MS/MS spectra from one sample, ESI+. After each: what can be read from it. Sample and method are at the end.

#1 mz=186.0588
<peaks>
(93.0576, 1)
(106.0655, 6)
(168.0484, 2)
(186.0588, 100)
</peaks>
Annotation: Tentative composition C8H12NO2S+. The call may need more than this one scan. Confidence 0.58. tR 180 s. CE 30.
Fragment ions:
  m/z 93.0576 C6H7N+•
  m/z 106.0655 C7H8N+ (loss of CH4O2S)
  m/z 168.0484 C8H10NOS+ (loss of H2O)
  m/z 186.0588 C8H12NO2S+ (precursor)

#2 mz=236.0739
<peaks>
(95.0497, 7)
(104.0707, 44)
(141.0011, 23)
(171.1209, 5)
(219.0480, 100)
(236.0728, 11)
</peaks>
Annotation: Losses from the precursor: NH3 to 219.0480. Fragments with one fitting formula: 104.0707 C4H10NO2+, 95.0497 C6H7O+. tR 180 s. CE 30.

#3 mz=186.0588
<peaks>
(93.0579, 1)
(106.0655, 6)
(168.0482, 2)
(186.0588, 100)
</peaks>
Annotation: Tentative composition C8H12NO2S+. The call may need more than this one scan. Confidence 0.71. tR 183 s. CE 30.
Fragment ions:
  m/z 93.0579 C6H7N+•
  m/z 106.0655 C7H8N+ (loss of CH4O2S)
  m/z 168.0482 C8H10NOS+ (loss of H2O)
  m/z 186.0588 C8H12NO2S+ (precursor)

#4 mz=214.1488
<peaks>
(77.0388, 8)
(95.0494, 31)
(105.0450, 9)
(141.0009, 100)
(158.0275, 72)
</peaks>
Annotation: No confident match or formula. The spectrum may be mixed. tR 179 s. CE 30.

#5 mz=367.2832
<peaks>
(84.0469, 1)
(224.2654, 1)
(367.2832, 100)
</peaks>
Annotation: Composition C20H40NaO4+; not identified further. This ion alone may not settle the call. tR 186 s. CE 30.

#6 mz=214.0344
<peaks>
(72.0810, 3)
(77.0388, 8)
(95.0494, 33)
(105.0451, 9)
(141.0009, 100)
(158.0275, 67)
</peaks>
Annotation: Unknown. The spectrum may be mixed. tR 181 s. CE 30.

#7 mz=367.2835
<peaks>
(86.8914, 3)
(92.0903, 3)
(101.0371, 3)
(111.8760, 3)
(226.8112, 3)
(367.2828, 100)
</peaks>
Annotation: Composition C20H40NaO4+; not identified further. This ion alone may not settle the call. tR 178 s. CE 30.

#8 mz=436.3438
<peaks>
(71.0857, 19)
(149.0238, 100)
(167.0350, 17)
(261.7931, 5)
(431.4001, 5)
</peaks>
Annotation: C26H46NO4+; most likely C26H42O4 as [M+NH4]+. No structure assigned. Confidence 0.93. tR 180 s. CE 30.
Candidates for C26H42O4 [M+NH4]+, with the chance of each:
  Dinonyl phthalate, CCCCCCCCCOC(=O)c1ccccc1C(=O)OCCCCCCCCC 0.11
  Octyl decyl phthalate, CCCCCCCCCCOC(=O)c1ccccc1C(=O)OCCCCCCCC 0.05
  1-O-heptyl 2-O-undecyl benzene-1,2-dicarboxylate, CCCCCCCCCCCOC(=O)c1ccccc1C(=O)OCCCCCCC 0.04
  bis(2-ethylheptyl) benzene-1,2-dicarboxylate, CCCCCC(CC)COC(=O)c1ccccc1C(=O)OCC(CC)CCCCC 0.03
  something else 0.77
Fragment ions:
  m/z 71.0857 C5H11+
  m/z 149.0238 C8H5O3+
  m/z 167.0350 C8H7O4+

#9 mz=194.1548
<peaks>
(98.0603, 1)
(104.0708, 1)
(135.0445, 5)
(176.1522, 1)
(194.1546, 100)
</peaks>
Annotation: Composition C12H20NO+; not identified further. May be an in-source fragment. tR 183 s. CE 30.

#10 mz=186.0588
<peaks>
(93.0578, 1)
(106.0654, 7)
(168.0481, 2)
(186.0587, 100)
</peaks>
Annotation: Tentative composition C8H12NO2S+. The call may need more than this one scan. Confidence 0.66. tR 185 s. CE 30.
Fragment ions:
  m/z 93.0578 C6H7N+•
  m/z 106.0654 C7H8N+ (loss of CH4O2S)
  m/z 168.0481 C8H10NOS+ (loss of H2O)
  m/z 186.0587 C8H12NO2S+ (precursor)

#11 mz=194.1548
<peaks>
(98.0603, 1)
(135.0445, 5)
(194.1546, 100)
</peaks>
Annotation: Composition C12H20NO+; not identified further. May be an in-source fragment. tR 180 s. CE 30.

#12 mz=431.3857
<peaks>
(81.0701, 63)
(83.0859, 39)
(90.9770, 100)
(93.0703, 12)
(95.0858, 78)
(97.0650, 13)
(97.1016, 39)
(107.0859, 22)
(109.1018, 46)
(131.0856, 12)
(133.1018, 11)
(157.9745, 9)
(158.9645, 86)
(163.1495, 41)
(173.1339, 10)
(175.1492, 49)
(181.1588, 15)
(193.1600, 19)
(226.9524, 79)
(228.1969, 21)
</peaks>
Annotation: Fragments with one fitting formula: 133.1018 C10H13+, 131.0856 C10H11+, 109.1018 C8H13+, 107.0859 C8H11+, 97.1016 C7H13+, 97.0650 C6H9O+, 95.0858 C7H11+, 93.0703 C7H9+, 83.0859 C6H11+, 81.0701 C6H9+. tR 182 s. CE 30.

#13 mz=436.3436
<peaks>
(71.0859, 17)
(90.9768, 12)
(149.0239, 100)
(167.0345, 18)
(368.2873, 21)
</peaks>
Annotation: C26H46NO4+; most likely C26H42O4 as [M+NH4]+. No structure assigned. Class: Benzene and substituted derivatives. Confidence 0.91. tR 185 s. CE 30.
Candidates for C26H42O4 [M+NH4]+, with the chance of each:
  Dinonyl phthalate, CCCCCCCCCOC(=O)c1ccccc1C(=O)OCCCCCCCCC 0.11
  Octyl decyl phthalate, CCCCCCCCCCOC(=O)c1ccccc1C(=O)OCCCCCCCC 0.05
  1-O-heptyl 2-O-undecyl benzene-1,2-dicarboxylate, CCCCCCCCCCCOC(=O)c1ccccc1C(=O)OCCCCCCC 0.04
  bis(2-ethylheptyl) benzene-1,2-dicarboxylate, CCCCCC(CC)COC(=O)c1ccccc1C(=O)OCC(CC)CCCCC 0.03
  something else 0.77
Fragment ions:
  m/z 71.0859 C5H11+
  m/z 149.0239 C8H5O3+
  m/z 167.0345 C8H7O4+

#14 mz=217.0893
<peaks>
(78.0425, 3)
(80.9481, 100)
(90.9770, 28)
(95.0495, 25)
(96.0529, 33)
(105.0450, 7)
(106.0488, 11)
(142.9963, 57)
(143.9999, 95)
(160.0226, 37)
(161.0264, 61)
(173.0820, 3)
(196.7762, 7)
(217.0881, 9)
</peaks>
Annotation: Losses from the precursor: C4H8 to 161.0264. Fragments with one fitting formula: 95.0495 C6H7O+. tR 181 s. CE 30.

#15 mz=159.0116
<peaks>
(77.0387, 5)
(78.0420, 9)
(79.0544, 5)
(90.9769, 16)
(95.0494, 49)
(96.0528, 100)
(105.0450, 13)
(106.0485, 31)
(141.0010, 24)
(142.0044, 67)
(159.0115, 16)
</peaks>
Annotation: Composition C6H7O3S+; not identified further. Much of the strong signal is not assigned to this ion. The spectrum may be mixed. tR 179 s. CE 30.

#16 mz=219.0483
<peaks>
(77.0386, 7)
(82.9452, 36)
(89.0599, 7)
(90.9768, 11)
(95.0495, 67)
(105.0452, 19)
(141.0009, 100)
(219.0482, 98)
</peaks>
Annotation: [M+H]+ of C12H10O2S, probably Diphenylsulfone, O=S(=O)(c1ccccc1)c1ccccc1. Class: Benzene and substituted derivatives. Confidence 0.87. tR 181 s. CE 30.
Candidates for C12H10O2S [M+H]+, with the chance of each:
  Diphenylsulfone, O=S(=O)(c1ccccc1)c1ccccc1 0.87
  something else 0.13
Fragment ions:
  m/z 77.0386 C6H5+ phenyl
  m/z 95.0495 C6H7O+ (loss of C6H4OS)
  m/z 141.0009 C6H5O2S+ (*S(=O)(=O)c1ccccc1)
  m/z 219.0482 C12H11O2S+ (precursor)

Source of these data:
Organism: Homo sapiens
Instrument: Thermo Q Exactive Plus Orbitrap
Study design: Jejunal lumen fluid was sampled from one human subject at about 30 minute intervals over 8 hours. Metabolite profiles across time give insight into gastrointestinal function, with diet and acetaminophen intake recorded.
Run details: method: CSH, positive mode; material: jejunum lumen supernatant; time: time point 13; factor: Time point 13
Project: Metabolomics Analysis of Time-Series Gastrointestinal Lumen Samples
